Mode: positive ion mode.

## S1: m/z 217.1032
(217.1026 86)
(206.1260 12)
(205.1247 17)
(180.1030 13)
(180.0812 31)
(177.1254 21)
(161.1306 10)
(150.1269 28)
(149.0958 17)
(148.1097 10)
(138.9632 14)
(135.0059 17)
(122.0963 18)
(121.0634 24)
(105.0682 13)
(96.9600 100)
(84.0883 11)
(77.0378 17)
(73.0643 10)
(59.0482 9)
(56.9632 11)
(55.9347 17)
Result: Low-mass fragments fit 77.0378 C6H5+. Formula: undetermined. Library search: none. Retention time: 865 s.

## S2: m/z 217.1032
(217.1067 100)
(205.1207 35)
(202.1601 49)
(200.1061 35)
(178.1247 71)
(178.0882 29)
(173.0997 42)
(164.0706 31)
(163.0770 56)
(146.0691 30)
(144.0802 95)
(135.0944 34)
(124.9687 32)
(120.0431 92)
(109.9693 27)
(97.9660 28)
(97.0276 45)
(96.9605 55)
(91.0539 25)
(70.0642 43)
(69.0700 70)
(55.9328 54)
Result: Low-mass fragments fit 91.0539 C7H7+. Formula: undetermined. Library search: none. Retention time: 744 s.

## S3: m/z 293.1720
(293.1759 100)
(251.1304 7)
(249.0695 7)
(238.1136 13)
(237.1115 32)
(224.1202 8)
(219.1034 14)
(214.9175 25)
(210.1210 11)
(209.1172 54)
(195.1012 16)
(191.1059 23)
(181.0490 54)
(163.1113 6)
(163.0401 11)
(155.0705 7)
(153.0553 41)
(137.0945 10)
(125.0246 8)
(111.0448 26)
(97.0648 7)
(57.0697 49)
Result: Best ion formula, uncertain: C17H25O4+. A better scan would help confirm this. (p = 0.82). Retention time: 719 s.
Peak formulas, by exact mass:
  293.1759 C17H25O4+ precursor
  237.1115 C13H17O4+ (C4H8 lost)
  224.1202 C16H16O+•
  209.1172 C12H17O3+ (C5H8O lost)
  195.1012 C11H15O3+ (C6H10O lost)
  191.1059 C12H15O2+ (C5H10O2 lost)
  181.0490 C9H9O4+ (C8H16 lost)
  163.1113 C11H15O+ (C6H10O3 lost)
  155.0705 C8H11O3+ (C9H14O lost)
  153.0553 C8H9O3+ (C9H16O lost)
  111.0448 C6H7O2+ (C11H18O2 lost)
  97.0648 C6H9O+ (C11H16O3 lost)
  57.0697 C4H9+

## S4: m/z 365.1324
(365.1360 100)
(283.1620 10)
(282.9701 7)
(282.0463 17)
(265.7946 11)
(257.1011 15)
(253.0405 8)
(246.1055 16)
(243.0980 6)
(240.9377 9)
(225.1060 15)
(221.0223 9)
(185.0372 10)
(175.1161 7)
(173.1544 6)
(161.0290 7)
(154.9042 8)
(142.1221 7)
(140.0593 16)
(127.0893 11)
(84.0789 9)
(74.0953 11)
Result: Formula: undetermined. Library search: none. Retention time: 806 s.

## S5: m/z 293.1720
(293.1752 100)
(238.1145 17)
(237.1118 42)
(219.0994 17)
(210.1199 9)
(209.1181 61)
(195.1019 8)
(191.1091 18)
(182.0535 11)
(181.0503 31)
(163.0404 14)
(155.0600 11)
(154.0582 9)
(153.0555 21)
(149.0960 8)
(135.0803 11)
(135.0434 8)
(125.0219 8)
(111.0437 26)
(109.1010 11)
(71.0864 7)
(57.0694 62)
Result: Best ion formula, uncertain: C17H25O4+. A better scan would help confirm this. (p = 0.87). Retention time: 752 s.
Peak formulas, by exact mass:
  293.1752 C17H25O4+ precursor
  237.1118 C13H17O4+ (C4H8 lost)
  209.1181 C12H17O3+ (C5H8O lost)
  195.1019 C11H15O3+ (C6H10O lost)
  181.0503 C9H9O4+ (C8H16 lost)
  153.0555 C8H9O3+ (C9H16O lost)
  149.0960 C10H13O+ (C7H12O3 lost)
  135.0803 C9H11O+ (C8H14O3 lost)
  135.0434 C8H7O2+ (C9H18O2 lost)
  111.0437 C6H7O2+ (C11H18O2 lost)
  109.1010 C8H13+ (C9H12O4 lost)
  71.0864 C5H11+
  57.0694 C4H9+

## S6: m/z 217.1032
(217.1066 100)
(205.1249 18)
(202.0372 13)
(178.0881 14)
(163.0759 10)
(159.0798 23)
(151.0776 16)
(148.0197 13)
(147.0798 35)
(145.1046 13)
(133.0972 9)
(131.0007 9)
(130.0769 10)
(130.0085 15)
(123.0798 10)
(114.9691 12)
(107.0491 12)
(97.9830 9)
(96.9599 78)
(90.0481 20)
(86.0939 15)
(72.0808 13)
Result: Formula: undetermined. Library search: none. Retention time: 803 s.

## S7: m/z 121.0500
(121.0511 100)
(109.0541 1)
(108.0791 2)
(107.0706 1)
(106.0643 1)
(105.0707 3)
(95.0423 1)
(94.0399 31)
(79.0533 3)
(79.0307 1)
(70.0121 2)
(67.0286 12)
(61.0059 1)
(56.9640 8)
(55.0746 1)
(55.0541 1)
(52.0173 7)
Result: Tentatively Purine, c1ncc2nc[nH]c2n1 (C5H4N4, [M+H]+). (p = 0.69). Retention time: 747 s.
Peak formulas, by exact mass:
  121.0511 C5H5N4+ precursor
  94.0399 C4H4N3+ (HCN lost)
  67.0286 C3H3N2+ (C2H2N2 lost)
  52.0173 C3H2N+ (C2H3N3 lost)
Chance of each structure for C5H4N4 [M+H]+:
  Purine, c1ncc2nc[nH]c2n1, p=69%
  2,4,7,8-tetrazabicyclo[4.2.1]nona-1(8),2,4,6(9)-tetraene, C1=NC=Nc2cc1[nH]n2, p=3%
  something else, p=28%

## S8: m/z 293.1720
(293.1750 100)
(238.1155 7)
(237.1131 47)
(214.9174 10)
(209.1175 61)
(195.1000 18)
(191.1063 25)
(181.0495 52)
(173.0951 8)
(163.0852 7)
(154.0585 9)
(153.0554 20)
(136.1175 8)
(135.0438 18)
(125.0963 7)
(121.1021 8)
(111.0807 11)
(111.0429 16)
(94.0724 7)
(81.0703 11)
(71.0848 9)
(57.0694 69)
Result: Precursor loses C4H8 to 237.1131. Tentative formulas, best first: C17H25O4+, score 0.75. Top candidate: [M+H]+ of C17H24O4. Assuming C17H25O4+: fragment formulas: 237.1131 C13H17O4+, 209.1175 C12H17O3+, 191.1063 C12H15O2+, 181.0495 C9H9O4+, 153.0554 C8H9O3+, 135.0438 C8H7O2+, 125.0963 C8H13O+, 121.1021 C9H13+, 111.0807 C7H11O+, 81.0703 C6H9+, 71.0848 C5H11+, 57.0694 C4H9+. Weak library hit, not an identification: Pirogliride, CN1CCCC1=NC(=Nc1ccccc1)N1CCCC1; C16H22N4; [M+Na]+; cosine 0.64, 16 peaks. Retention time: 862 s.

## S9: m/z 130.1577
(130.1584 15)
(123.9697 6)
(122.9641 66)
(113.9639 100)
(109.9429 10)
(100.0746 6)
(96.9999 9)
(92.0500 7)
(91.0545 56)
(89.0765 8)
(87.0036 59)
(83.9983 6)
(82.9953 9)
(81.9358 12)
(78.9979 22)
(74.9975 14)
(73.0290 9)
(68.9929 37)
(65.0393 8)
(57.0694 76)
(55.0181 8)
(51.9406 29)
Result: Best ion formula, uncertain: C8H20N+. Much of the strong signal is not assigned to this ion. Retention time: 844 s.

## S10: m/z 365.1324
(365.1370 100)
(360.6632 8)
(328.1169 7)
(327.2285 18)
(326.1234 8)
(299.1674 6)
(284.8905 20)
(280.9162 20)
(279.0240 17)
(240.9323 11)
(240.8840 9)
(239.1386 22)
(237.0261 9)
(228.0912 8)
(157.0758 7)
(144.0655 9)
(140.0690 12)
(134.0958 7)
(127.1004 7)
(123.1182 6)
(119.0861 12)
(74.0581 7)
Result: Low-mass fragments fit 157.0758 C10H9N2+, 144.0655 C6H10NO3+, 134.0958 C9H12N+, 119.0861 C9H11+. Formula: undetermined. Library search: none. Retention time: 859 s.

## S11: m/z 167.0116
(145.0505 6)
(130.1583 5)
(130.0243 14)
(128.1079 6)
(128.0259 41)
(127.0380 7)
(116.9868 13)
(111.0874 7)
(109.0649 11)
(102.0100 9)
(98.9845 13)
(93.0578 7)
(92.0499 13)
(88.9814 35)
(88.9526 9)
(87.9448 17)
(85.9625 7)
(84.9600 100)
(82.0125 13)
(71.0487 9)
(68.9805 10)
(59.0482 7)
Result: Low-mass fragments fit 92.0499 C6H6N+. Formula: undetermined. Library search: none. Retention time: 854 s.

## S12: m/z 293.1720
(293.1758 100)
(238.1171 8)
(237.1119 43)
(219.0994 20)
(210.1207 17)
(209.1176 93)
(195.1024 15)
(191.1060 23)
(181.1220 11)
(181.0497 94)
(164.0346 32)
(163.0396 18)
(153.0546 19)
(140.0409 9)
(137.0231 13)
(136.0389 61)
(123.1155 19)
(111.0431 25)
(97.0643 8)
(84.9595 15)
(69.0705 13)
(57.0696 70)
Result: Ion formula C17H25O4+; adduct and structure open. A better scan would help confirm this. (p = 0.96). Retention time: 782 s.
Peak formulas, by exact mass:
  293.1758 C17H25O4+ precursor
  237.1119 C13H17O4+ (C4H8 lost)
  209.1176 C12H17O3+ (C5H8O lost)
  195.1024 C11H15O3+ (C6H10O lost)
  191.1060 C12H15O2+ (C5H10O2 lost)
  181.1220 C11H17O2+ (C6H8O2 lost)
  181.0497 C9H9O4+ (C8H16 lost)
  163.0396 C9H7O3+ (C8H18O lost)
  153.0546 C8H9O3+ (C9H16O lost)
  137.0231 C7H5O3+ (C10H20O lost)
  97.0643 C6H9O+ (C11H16O3 lost)
  69.0705 C5H9+
  57.0696 C4H9+

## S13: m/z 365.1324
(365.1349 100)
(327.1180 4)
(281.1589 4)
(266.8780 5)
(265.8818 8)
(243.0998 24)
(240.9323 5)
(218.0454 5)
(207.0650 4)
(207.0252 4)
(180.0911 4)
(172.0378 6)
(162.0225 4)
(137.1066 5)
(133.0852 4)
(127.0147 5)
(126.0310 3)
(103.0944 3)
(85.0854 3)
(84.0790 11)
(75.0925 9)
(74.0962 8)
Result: Low-mass fragments fit 137.1066 C8H13N2+, 75.0925 C3H11N2+, 74.0962 C4H12N+. Formula: undetermined. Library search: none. Retention time: 719 s.

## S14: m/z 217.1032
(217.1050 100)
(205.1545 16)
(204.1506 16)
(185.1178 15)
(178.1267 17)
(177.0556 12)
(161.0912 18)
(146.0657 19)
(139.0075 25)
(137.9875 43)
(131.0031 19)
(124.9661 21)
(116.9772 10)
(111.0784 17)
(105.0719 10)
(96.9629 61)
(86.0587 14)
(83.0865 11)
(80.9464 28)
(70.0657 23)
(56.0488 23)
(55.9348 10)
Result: Formula: undetermined. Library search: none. Retention time: 834 s.

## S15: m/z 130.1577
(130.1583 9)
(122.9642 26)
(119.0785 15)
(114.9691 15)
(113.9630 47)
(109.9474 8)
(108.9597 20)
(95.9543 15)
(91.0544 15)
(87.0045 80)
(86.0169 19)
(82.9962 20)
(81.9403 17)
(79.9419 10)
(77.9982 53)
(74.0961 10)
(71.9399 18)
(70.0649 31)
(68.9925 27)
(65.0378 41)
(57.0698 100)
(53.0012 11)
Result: Ion formula C8H20N+; adduct and structure open. Much of the strong signal is not assigned to this ion. Retention time: 765 s.

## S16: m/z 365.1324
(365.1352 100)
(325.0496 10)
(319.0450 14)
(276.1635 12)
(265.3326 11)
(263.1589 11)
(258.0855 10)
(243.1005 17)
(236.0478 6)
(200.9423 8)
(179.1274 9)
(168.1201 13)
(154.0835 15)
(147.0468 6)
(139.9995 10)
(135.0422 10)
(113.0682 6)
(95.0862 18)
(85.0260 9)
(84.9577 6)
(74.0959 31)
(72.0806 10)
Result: Best ion formula, uncertain: C20H22NaO5+. Retention time: 780 s.

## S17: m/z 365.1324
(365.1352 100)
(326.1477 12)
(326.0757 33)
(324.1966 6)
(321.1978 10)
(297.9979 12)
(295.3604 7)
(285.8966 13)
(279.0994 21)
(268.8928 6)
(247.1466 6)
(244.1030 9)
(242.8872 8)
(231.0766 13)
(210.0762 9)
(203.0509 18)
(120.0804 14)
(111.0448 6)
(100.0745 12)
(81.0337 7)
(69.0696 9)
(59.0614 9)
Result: Low-mass fragments fit 120.0804 C8H10N+, 111.0448 C6H7O2+, 81.0337 C5H5O+, 69.0696 C5H9+. Formula: undetermined. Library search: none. Retention time: 754 s.

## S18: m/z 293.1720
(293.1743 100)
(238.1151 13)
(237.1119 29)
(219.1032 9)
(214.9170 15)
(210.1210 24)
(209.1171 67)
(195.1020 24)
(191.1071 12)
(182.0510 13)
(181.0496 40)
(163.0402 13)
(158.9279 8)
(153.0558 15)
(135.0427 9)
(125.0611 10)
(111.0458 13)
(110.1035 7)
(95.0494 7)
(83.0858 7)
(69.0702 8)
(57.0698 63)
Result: Best ion formula, uncertain: C17H25O4+. A better scan would help confirm this. (p = 0.90). Retention time: 808 s.
Peak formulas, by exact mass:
  293.1743 C17H25O4+ precursor
  237.1119 C13H17O4+ (C4H8 lost)
  209.1171 C12H17O3+ (C5H8O lost)
  195.1020 C11H15O3+ (C6H10O lost)
  191.1071 C12H15O2+ (C5H10O2 lost)
  181.0496 C9H9O4+ (C8H16 lost)
  95.0494 C6H7O+ (C11H18O3 lost)
  83.0858 C6H11+
  69.0702 C5H9+
  57.0698 C4H9+

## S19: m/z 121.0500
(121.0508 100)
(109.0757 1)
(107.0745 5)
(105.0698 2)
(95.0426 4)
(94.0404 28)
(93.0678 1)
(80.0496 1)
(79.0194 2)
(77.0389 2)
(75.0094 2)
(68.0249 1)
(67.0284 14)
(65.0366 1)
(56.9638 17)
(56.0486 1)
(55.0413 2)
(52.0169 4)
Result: Tentatively Purine, c1ncc2nc[nH]c2n1 (C5H4N4, [M+H]+). (p = 0.69). Retention time: 800 s.
Peak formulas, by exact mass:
  121.0508 C5H5N4+ precursor
  94.0404 C4H4N3+ (HCN lost)
  67.0284 C3H3N2+ (C2H2N2 lost)
Chance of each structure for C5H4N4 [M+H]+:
  Purine, c1ncc2nc[nH]c2n1, p=69%
  2,4,7,8-tetrazabicyclo[4.2.1]nona-1(8),2,4,6(9)-tetraene, C1=NC=Nc2cc1[nH]n2, p=3%
  something else, p=28%

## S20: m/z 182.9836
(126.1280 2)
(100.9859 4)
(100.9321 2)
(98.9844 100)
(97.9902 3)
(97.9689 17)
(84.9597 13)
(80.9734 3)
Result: Reads as inorganic or metal-containing ion. (p = 0.80). Retention time: 829 s.

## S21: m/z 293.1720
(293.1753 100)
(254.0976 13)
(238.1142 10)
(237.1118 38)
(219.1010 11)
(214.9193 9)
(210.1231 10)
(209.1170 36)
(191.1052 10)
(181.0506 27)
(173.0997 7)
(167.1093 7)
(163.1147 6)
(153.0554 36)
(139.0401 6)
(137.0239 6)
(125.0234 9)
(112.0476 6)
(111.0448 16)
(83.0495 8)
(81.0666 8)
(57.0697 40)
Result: Precursor loses C4H8 to 237.1118. Tentative formulas, best first: C17H25O4+, score 0.79. Top candidate: [M+H]+ of C17H24O4. Assuming C17H25O4+: assigned ions: 237.1118 C13H17O4+, 219.1010 C13H15O3+, 209.1170 C12H17O3+, 181.0506 C9H9O4+, 153.0554 C8H9O3+, 137.0239 C7H5O3+, 125.0234 C6H5O3+, 111.0448 C6H7O2+, 83.0495 C5H7O+, 57.0697 C4H9+. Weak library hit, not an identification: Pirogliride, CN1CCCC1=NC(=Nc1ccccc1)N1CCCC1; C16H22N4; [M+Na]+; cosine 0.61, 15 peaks. Retention time: 839 s.

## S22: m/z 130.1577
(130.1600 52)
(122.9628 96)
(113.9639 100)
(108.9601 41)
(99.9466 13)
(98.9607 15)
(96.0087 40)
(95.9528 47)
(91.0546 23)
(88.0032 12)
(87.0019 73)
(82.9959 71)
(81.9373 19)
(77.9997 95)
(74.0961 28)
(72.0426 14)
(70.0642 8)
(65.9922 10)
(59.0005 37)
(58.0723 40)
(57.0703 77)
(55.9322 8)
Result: Ion formula C8H20N+; adduct and structure open. A better scan would help confirm this. Much of the strong signal is not assigned to this ion. Retention time: 737 s.

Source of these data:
Organism or sample type: Streptomyces sp.
Material: culture broth
Strain: CBMAI 2043
Medium: GYM
Extract: XAD resin adsorption
Project: Endophytic Streptomyces sp. CBMAI 2043
Keywords: Streptomyces, endophytic, Citrus
MassIVE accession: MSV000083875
